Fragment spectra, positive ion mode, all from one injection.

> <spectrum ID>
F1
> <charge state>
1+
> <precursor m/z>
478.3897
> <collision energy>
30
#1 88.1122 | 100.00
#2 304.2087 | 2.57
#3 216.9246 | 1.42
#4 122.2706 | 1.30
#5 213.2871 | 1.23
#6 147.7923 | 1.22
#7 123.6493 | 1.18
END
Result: Composition C29H52NO4+; not identified further. Likely class: Steroids and steroid derivatives. Retention time: 545 s.

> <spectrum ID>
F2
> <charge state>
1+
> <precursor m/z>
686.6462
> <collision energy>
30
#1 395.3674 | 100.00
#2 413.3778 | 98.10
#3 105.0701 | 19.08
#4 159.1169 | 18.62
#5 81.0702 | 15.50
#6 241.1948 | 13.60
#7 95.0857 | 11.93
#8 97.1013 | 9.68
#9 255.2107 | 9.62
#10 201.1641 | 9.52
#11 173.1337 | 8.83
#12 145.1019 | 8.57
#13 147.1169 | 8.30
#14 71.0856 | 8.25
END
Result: Likely formula C45H80O3 ([M+NH4]+, ion C45H84NO3+). Likely class: Steroids and steroid derivatives. Retention time: 545 s.

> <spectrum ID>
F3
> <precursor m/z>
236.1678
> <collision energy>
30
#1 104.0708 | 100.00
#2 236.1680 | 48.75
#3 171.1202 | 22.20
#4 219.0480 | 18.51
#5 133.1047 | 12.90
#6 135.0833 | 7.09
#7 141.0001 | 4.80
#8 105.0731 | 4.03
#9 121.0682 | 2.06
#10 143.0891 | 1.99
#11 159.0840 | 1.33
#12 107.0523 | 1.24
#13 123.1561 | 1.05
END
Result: Fragments with one fitting formula: 104.0708 C4H10NO2+. Tentative formulas, best first: C11H26NO2S+ 0.59. Top candidate: [M+H]+ of C11H25NO2S. Retention time: 547 s.

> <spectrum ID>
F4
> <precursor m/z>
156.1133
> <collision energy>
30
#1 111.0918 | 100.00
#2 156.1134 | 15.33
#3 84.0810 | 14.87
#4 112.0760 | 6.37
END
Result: Mass differences fit CH3NO to 111.0918. Likely formula C7H13N3O ([M+H]+, ion C7H14N3O+). Retention time: 548 s.

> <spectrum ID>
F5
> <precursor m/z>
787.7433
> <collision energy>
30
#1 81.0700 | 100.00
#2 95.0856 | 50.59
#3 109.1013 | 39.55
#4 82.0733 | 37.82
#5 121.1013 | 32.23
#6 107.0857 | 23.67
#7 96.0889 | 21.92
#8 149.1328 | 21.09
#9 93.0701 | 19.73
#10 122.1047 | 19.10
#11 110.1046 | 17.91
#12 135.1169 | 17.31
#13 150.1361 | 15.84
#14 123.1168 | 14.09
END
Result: Fragments with one fitting formula: 149.1328 C11H17+, 135.1169 C10H15+, 121.1013 C9H13+, 109.1013 C8H13+, 107.0857 C8H11+, 95.0856 C7H11+, 93.0701 C7H9+, 81.0700 C6H9+. Retention time: 549 s.

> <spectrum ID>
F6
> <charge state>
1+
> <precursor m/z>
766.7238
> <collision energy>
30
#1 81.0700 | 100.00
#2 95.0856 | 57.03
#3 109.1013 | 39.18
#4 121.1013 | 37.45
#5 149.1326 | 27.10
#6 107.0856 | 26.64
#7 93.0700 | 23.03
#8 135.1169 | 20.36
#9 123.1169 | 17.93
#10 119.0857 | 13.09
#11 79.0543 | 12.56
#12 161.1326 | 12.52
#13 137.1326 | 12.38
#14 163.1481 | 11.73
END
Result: Fragments with one fitting formula: 149.1326 C11H17+, 135.1169 C10H15+, 121.1013 C9H13+, 109.1013 C8H13+, 107.0856 C8H11+, 95.0856 C7H11+, 93.0700 C7H9+, 81.0700 C6H9+. Retention time: 549 s.

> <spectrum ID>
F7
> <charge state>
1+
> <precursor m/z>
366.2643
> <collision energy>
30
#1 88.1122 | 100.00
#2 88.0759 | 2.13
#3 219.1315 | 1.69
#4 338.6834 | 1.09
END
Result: Ion formula probably C21H36NO4+. Retention time: 550 s.

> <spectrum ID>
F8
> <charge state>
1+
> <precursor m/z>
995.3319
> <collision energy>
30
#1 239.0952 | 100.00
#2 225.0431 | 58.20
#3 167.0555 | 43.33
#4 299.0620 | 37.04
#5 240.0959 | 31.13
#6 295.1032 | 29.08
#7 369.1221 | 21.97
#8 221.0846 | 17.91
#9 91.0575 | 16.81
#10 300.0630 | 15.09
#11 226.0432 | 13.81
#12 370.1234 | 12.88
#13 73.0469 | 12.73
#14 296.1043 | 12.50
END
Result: Likely siloxane background ion. Retention time: 550 s.

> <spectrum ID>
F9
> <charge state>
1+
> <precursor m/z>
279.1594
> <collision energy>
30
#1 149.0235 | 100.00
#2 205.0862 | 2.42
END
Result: Tentatively Dibutyl phthalate, CCCCOC(=O)c1ccccc1C(=O)OCCCC or a related isomer (C16H22O4, [M+H]+). Likely class: Benzene and substituted derivatives. Retention time: 551 s.
Candidates for C16H22O4 [M+H]+, with the chance of each: Dibutyl phthalate, CCCCOC(=O)c1ccccc1C(=O)OCCCC (0.44); Diisobutyl phthalate, CC(C)COC(=O)c1ccccc1C(=O)OCC(C)C (0.06); Octyl hydrogen phthalate, CCCCCCCCOC(=O)c1ccccc1C(=O)O (0.05); not listed (0.45)

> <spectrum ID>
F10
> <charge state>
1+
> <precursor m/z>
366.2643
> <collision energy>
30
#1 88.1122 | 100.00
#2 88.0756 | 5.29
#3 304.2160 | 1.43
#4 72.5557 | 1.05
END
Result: Composition C21H36NO4+; not identified further. A better scan would help confirm this. Retention time: 552 s.

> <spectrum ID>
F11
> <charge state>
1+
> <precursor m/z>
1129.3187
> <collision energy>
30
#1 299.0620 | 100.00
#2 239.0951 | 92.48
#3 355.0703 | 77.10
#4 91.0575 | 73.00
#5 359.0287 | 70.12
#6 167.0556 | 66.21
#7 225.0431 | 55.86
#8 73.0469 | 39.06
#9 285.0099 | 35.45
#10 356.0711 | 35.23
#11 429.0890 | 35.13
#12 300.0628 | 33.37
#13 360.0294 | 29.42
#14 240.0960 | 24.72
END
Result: Likely siloxane background ion. Retention time: 553 s.

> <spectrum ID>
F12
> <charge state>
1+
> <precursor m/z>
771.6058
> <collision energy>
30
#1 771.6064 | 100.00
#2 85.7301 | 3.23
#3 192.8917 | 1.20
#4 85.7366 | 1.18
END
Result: Ion formula probably C53H80NaO2+. Another ion of the same compound would help confirm this. Retention time: 555 s.

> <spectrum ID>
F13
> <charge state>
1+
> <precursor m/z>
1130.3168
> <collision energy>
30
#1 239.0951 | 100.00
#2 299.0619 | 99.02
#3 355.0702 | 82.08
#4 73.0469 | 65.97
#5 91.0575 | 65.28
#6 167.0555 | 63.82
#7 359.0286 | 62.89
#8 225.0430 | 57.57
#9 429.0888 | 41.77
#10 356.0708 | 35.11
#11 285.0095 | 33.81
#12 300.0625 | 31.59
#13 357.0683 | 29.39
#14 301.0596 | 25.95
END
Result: Likely siloxane background ion. Retention time: 555 s.

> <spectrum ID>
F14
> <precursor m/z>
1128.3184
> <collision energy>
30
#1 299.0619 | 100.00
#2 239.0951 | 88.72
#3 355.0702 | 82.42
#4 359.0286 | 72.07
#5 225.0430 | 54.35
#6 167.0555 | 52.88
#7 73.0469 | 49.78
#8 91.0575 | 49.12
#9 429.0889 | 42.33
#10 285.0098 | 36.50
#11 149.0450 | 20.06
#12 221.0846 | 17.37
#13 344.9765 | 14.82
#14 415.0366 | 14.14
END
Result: Likely siloxane background ion. Retention time: 555 s.

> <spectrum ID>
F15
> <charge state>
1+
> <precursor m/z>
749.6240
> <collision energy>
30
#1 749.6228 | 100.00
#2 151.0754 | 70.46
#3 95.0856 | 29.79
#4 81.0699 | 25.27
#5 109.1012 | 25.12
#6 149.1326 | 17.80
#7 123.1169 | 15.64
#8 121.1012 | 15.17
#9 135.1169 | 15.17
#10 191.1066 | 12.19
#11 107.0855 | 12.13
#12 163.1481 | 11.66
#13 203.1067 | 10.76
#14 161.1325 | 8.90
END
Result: Ion formula probably C53H81O2+. Likely class: Prenol lipids. Retention time: 557 s.
Candidates for C53H80O2 [M+H]+, with the chance of each: Plastoquinone, CC(C)=CCCC(C)=CCCC(C)=CCCC(C)=CCCC(C)=CCCC(C)=CCCC(C)=CCCC(C)=CCCC(C)=CCC1=CC(=O)C(C)=C(C)C1=O (0.23); CC(C)=CCCC(C)=CCCC(C)=CCCC(C)=CCCC(C)=CCCC=C(C)CCC(C)=CCCC(C)=CCCC(C)=CCC1=CC(=O)C(C)=C(C)C1=O (0.04); not listed (0.73)

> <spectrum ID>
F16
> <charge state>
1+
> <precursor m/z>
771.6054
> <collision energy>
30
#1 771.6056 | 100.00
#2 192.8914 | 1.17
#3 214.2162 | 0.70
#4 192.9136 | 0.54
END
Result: Ion formula probably C53H80NaO2+. Another ion of the same compound would help confirm this. Retention time: 557 s.

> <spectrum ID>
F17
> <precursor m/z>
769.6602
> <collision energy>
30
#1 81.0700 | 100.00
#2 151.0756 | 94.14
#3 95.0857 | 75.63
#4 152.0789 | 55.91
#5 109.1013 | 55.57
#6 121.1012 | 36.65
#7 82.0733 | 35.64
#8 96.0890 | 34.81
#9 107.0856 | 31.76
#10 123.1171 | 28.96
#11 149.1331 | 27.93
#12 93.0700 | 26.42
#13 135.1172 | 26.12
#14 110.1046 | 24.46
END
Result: Fragments with one fitting formula: 151.0756 C9H11O2+, 149.1331 C11H17+, 123.1171 C9H15+, 121.1012 C9H13+, 109.1013 C8H13+, 107.0856 C8H11+, 95.0857 C7H11+, 81.0700 C6H9+. Retention time: 558 s.

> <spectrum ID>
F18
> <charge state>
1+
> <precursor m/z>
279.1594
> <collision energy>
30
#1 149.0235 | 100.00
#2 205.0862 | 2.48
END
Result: Tentatively Dibutyl phthalate, CCCCOC(=O)c1ccccc1C(=O)OCCCC or a related isomer (C16H22O4, [M+H]+). Likely class: Benzene and substituted derivatives. Retention time: 559 s.
Candidates for C16H22O4 [M+H]+, with the chance of each: Dibutyl phthalate, CCCCOC(=O)c1ccccc1C(=O)OCCCC (0.44); Diisobutyl phthalate, CC(C)COC(=O)c1ccccc1C(=O)OCC(C)C (0.07); Octyl hydrogen phthalate, CCCCCCCCOC(=O)c1ccccc1C(=O)O (0.05); Butyl isobutyl phthalate, CCCCOC(=O)c1ccccc1C(=O)OCC(C)C (0.03); not listed (0.41)

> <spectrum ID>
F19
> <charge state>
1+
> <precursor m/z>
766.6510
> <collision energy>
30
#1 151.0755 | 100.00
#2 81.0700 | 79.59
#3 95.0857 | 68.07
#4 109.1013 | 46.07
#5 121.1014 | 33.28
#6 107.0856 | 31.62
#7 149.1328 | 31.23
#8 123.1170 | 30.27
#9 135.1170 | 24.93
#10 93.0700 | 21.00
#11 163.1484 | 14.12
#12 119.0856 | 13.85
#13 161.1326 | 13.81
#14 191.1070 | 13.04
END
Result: Tentatively Plastoquinone, CC(C)=CCCC(C)=CCCC(C)=CCCC(C)=CCCC(C)=CCCC(C)=CCCC(C)=CCCC(C)=CCCC(C)=CCC1=CC(=O)C(C)=C(C)C1=O (C53H80O2, [M+NH4]+). Likely class: Prenol lipids. Retention time: 559 s.
Candidates for C53H80O2 [M+NH4]+, with the chance of each: Plastoquinone, CC(C)=CCCC(C)=CCCC(C)=CCCC(C)=CCCC(C)=CCCC(C)=CCCC(C)=CCCC(C)=CCCC(C)=CCC1=CC(=O)C(C)=C(C)C1=O (0.67); not listed (0.33)

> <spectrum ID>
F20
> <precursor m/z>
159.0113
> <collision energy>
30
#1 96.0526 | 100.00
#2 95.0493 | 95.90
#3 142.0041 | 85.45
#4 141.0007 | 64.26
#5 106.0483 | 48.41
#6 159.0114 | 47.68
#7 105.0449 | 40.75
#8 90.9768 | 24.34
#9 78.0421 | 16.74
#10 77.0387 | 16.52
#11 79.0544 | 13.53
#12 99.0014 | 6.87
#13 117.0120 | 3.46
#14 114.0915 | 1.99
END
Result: Mass differences fit H2O to 141.0007, SO3 to 79.0544. Composition C6H7O3S+; not identified further. Some main peaks are unassigned, so the spectrum may be mixed. Retention time: 566 s.

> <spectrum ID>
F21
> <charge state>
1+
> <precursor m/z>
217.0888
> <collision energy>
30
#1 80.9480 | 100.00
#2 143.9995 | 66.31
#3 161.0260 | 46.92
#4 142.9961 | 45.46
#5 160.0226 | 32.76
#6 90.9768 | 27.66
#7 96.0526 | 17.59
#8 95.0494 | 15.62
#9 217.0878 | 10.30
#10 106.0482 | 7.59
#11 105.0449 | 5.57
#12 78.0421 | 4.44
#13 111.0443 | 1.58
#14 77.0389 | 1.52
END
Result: Mass differences fit C4H8 to 161.0260. Fragments with one fitting formula: 95.0494 C6H7O+. Retention time: 567 s.

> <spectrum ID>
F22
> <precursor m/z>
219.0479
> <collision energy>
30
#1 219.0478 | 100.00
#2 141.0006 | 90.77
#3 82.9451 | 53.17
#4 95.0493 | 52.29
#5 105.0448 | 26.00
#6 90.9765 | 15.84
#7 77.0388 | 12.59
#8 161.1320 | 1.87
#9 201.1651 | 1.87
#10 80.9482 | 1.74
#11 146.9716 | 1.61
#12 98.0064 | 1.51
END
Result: Mass differences fit C6H6 to 141.0006. [M+H]+ of C12H10O2S; probably Diphenylsulfone, O=S(=O)(c1ccccc1)c1ccccc1 or a near isomer. Likely class: Benzene and substituted derivatives. Retention time: 567 s.
Candidates for C12H10O2S [M+H]+, with the chance of each: Diphenylsulfone, O=S(=O)(c1ccccc1)c1ccccc1 (0.45); not listed (0.55)

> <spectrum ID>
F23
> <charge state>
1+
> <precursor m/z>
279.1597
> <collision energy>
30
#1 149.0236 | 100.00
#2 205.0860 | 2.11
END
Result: Tentatively Dibutyl phthalate, CCCCOC(=O)c1ccccc1C(=O)OCCCC or a related isomer (C16H22O4, [M+H]+). Likely class: Benzene and substituted derivatives. Retention time: 569 s.
Candidates for C16H22O4 [M+H]+, with the chance of each: Dibutyl phthalate, CCCCOC(=O)c1ccccc1C(=O)OCCCC (0.44); Diisobutyl phthalate, CC(C)COC(=O)c1ccccc1C(=O)OCC(C)C (0.07); Octyl hydrogen phthalate, CCCCCCCCOC(=O)c1ccccc1C(=O)O (0.05); not listed (0.44)

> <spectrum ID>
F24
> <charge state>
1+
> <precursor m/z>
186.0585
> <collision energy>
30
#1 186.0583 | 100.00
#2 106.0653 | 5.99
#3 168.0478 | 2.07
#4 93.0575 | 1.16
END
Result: Mass differences fit H2O to 168.0478. Ion formula probably C8H12NO2S+. The call may need more than this one scan. Retention time: 569 s.

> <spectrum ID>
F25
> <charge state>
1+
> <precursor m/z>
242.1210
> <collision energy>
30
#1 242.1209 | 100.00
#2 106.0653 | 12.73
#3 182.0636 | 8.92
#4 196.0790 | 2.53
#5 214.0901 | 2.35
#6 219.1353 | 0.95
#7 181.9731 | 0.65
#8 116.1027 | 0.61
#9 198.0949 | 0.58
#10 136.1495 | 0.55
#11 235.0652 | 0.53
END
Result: Mass differences fit C2H4 to 214.0901, C2H6O to 196.0790. Ion formula probably C12H20NO2S+. The call may need more than this one scan. Retention time: 570 s.

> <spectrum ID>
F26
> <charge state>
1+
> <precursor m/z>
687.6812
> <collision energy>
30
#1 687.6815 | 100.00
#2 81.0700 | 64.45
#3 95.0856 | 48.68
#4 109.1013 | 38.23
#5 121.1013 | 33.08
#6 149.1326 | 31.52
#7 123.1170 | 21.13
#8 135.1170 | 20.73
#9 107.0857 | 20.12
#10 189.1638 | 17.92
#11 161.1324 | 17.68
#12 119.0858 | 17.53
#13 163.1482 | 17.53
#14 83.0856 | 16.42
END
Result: Fragments with one fitting formula: 149.1326 C11H17+, 135.1170 C10H15+, 123.1170 C9H15+, 121.1013 C9H13+, 109.1013 C8H13+, 107.0857 C8H11+, 95.0856 C7H11+, 81.0700 C6H9+. Tentative formulas, best first: C50H87+ 0.89. Top candidate: [M+H]+ of C50H86. Retention time: 573 s.

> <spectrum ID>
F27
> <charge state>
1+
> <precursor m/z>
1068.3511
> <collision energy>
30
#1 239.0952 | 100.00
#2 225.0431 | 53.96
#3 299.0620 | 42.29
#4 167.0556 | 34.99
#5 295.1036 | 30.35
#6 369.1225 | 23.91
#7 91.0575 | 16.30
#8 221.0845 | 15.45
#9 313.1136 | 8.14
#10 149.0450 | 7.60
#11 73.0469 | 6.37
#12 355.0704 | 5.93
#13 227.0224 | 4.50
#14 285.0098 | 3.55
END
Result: Likely siloxane background ion. Retention time: 573 s.

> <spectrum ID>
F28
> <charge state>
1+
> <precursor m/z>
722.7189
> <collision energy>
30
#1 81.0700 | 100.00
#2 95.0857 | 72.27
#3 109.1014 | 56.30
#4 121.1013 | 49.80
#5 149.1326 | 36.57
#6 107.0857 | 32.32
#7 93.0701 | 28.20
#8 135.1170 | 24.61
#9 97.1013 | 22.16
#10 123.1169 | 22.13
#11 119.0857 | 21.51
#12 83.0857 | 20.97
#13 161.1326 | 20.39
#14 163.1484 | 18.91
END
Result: Fragments with one fitting formula: 149.1326 C11H17+, 135.1170 C10H15+, 121.1013 C9H13+, 109.1014 C8H13+, 107.0857 C8H11+, 95.0857 C7H11+, 93.0701 C7H9+, 81.0700 C6H9+. Tentative formulas, best first: C50H92NO+ 0.89. Top candidate: [M+NH4]+ of C50H88O. Retention time: 573 s.

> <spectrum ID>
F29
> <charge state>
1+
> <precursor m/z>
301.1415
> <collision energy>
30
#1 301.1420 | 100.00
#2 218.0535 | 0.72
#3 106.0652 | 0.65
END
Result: Composition C16H22NaO4+; not identified further. A better scan would help confirm this. Retention time: 573 s.

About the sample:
Organism: Arabidopsis thaliana
Mass spectrometer: Thermo Q Exactive HF hybrid Orbitrap
Material: plant tissue
Method: lipidomics, CSH C18, positive mode
Data set: Arabidopsis Nit1 knockout metabolomics
Accession: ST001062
